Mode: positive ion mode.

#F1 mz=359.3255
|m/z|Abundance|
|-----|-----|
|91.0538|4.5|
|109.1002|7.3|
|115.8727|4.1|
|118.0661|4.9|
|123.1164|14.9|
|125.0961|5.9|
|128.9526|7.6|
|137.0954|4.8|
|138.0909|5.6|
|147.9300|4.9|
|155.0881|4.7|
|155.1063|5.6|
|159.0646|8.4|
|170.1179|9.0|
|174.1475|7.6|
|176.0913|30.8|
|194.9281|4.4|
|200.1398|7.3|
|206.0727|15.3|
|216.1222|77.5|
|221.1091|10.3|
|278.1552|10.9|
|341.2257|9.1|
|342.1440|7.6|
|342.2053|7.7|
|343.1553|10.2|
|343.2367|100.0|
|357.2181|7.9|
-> Small ions: 155.1063 C9H15O2+, 138.0909 C8H12NO+, 125.0961 C8H13O+, 123.1164 C9H15+, 109.1002 C8H13+. Retention time: 322 s.

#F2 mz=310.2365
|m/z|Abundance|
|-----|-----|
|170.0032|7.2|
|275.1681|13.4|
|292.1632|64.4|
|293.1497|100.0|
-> Ion formula C18H32NO3+; adduct and structure open. A better scan would help confirm this. Some main peaks are unassigned, so the spectrum may be mixed. Retention time: 382 s.

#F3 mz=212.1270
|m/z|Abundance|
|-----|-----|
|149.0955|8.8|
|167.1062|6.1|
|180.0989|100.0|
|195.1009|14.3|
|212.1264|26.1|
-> Tentative composition C11H18NO3+. Some main peaks are unassigned, so the spectrum may be mixed. Retention time: 202 s.

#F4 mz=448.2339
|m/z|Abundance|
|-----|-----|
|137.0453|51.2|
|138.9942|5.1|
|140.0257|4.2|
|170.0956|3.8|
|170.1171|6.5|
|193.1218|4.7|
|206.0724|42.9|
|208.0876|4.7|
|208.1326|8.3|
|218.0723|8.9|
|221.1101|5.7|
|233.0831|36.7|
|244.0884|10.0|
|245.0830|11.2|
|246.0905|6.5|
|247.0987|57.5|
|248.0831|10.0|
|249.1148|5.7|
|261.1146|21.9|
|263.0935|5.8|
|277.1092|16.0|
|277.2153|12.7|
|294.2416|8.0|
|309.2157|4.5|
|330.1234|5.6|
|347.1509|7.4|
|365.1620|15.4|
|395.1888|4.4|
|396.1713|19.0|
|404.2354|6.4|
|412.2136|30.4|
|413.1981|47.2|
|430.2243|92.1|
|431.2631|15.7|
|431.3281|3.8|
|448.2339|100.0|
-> Neutral losses: H2O to 430.2243, H2O + NH3 to 413.1981, 2 H2O to 412.2136. Small ions: 170.1171 C9H16NO2+, 137.0453 C5H5N4O+. Retention time: 337 s.

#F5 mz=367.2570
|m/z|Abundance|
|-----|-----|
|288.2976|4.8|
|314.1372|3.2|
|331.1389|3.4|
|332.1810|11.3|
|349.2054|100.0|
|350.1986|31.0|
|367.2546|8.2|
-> Ion formula C20H35N2O4+; adduct and structure open. A better scan would help confirm this. Some main peaks are unassigned, so the spectrum may be mixed. Retention time: 295 s.

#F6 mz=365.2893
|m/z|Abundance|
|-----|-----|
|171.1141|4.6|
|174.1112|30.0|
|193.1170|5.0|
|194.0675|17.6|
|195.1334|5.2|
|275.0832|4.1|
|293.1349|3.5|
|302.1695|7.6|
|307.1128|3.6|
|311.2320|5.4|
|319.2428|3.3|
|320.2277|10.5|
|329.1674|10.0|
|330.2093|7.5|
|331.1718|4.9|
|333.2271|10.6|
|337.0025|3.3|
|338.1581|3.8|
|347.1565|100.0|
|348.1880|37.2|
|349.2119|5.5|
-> Tentative composition C20H37N4O2+. A better scan would help confirm this. Retention time: 242 s.

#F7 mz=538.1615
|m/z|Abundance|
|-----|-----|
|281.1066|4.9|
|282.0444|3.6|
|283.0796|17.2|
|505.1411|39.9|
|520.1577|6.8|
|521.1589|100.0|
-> Ranked ion formulas (unconfirmed): C27H28N3O7S+ (score 0.14, explains 69%). Retention time: 61 s.

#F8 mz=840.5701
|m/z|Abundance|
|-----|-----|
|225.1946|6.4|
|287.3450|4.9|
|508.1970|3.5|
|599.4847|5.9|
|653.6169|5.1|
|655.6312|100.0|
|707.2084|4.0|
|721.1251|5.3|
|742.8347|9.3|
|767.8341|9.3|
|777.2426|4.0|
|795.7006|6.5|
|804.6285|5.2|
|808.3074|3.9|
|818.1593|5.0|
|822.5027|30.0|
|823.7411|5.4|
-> Tentative composition C46H83NO10P+. Retention time: 196 s.

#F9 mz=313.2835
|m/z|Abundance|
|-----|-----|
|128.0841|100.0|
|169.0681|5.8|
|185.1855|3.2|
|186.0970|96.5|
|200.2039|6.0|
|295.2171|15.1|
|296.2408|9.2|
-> Ion formula C18H37N2O2+; adduct and structure open. A better scan would help confirm this. Some main peaks are unassigned, so the spectrum may be mixed. Retention time: 313 s.

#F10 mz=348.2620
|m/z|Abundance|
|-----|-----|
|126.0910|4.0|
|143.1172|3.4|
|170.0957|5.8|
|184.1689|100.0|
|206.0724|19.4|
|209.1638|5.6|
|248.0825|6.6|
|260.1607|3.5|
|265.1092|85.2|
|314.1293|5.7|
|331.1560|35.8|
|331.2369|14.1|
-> Likely formula C20H33N3O2 ([M+H]+, ion C20H34N3O2+). Retention time: 300 s.

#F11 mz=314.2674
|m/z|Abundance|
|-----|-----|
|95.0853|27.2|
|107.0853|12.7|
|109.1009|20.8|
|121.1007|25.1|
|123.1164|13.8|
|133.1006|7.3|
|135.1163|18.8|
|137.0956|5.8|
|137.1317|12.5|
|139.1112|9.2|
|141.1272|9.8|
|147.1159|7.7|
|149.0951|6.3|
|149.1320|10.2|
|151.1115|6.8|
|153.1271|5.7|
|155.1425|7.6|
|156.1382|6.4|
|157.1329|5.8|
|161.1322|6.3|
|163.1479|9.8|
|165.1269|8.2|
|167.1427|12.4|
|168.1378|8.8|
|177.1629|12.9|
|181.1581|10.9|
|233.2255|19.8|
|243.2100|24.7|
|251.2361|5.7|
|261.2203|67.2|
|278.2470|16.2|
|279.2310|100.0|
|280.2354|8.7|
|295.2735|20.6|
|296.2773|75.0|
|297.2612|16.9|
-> Tentatively the lipid FA 18:2;O (C18H32O3, [M+NH4]+). Retention time: 398 s.
Peaks: 95.0853: C7H11+; 107.0853: C8H11+; 109.1009: C8H13+; 121.1007: C9H13+; 123.1164: C9H15+; 133.1006: C10H13+; 135.1163: C10H15+; 137.0956: C9H13O+; 137.1317: C10H17+; 139.1112: C9H15O+; 141.1272: C9H17O+; 147.1159: C11H15+; 149.0951: C10H13O+; 149.1320: C11H17+; 151.1115: C10H15O+; 153.1271: C10H17O+; 155.1425: C10H19O+; 156.1382: C9H18NO+; 161.1322: C12H17+; 163.1479: C12H19+; 165.1269: C11H17O+; 167.1427: C11H19O+; 168.1378: C10H18NO+; 181.1581: C12H21O+; 233.2255: C17H29+ loss of CH7NO3; 243.2100: C18H27+ loss of H9NO3; 251.2361: C17H31O+ loss of CH5NO2; 261.2203: C18H29O+ loss of 2 H2O + NH3; 278.2470: C18H32NO+ loss of 2 H2O; 279.2310: C18H31O2+ loss of H2O + NH3

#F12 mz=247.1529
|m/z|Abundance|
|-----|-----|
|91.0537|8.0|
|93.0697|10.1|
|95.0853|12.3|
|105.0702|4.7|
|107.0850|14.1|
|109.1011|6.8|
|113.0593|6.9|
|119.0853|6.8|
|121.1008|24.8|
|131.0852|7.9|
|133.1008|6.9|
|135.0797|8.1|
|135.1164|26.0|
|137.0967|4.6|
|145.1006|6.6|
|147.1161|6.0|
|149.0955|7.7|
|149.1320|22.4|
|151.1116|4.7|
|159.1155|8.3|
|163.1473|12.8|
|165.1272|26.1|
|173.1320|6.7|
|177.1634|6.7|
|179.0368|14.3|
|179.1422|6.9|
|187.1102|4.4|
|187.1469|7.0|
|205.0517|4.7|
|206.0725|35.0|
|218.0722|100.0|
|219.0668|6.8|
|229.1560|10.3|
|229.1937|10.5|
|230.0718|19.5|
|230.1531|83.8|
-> Small ions: 173.1320 C13H17+, 149.1320 C11H17+, 145.1006 C11H13+, 135.1164 C10H15+, 133.1008 C10H13+, 131.0852 C10H11+, 121.1008 C9H13+, 119.0853 C9H11+, 113.0593 C6H9O2+, 109.1011 C8H13+, 107.0850 C8H11+, 95.0853 C7H11+, 93.0697 C7H9+, 91.0537 C7H7+. Retention time: 336 s.

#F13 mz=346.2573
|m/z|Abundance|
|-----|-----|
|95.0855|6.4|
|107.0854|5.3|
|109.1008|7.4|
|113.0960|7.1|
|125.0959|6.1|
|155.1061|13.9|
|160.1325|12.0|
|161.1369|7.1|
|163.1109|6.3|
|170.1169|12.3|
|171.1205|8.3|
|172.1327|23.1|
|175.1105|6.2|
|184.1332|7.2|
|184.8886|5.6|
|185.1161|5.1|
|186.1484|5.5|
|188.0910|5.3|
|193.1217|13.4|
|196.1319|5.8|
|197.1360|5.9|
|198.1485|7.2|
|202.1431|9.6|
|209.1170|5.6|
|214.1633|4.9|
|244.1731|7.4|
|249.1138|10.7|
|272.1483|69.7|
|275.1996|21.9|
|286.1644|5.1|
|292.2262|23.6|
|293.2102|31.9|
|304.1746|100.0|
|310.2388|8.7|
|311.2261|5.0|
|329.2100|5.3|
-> Tentative composition C18H36NO5+. This ion alone may not settle the call. Retention time: 316 s.

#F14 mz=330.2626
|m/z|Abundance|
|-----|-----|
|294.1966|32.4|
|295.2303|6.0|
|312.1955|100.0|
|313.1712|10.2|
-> Tentative composition C18H36NO4+. Some main peaks are unassigned, so the spectrum may be mixed. Retention time: 265 s.

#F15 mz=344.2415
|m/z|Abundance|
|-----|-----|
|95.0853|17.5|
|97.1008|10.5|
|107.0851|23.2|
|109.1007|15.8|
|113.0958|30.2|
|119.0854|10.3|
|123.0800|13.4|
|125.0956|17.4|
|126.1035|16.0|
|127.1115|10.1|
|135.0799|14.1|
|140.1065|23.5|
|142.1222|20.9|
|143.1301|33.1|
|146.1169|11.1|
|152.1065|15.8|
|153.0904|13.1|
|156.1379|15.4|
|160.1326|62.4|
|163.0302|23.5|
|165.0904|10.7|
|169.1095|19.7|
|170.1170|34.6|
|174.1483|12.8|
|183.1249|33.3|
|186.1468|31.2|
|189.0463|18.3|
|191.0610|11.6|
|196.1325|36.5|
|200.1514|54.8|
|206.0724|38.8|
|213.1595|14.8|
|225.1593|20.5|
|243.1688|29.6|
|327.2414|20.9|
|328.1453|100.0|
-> Tentative composition C18H34NO5+. Retention time: 329 s.
Peaks: 95.0853: C7H11+; 97.1008: C7H13+; 107.0851: C8H11+; 109.1007: C8H13+; 113.0958: C7H13O+; 119.0854: C9H11+; 123.0800: C8H11O+; 125.0956: C8H13O+; 127.1115: C8H15O+; 135.0799: C9H11O+; 140.1065: C8H14NO+; 142.1222: C8H16NO+; 146.1169: C7H16NO2+; 152.1065: C9H14NO+; 153.0904: C9H13O2+; 156.1379: C9H18NO+; 160.1326: C8H18NO2+; 165.0904: C10H13O2+; 170.1170: C9H16NO2+; 174.1483: C9H20NO2+; 196.1325: C11H18NO2+

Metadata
Organism: Mus musculus
Mass spectrometer: LTQ Orbitrap Velos
This injection: time: 6 days; strain: C57BL/6J; extract: MPLEx chloroform/methanol, lipid phase; treatment: mock (PBS); method: LC-MS/MS lipidomics, positive mode, C18 150 mm; material: brain cortex
Data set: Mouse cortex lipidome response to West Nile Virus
Keywords: omics, lipidomics, WNV
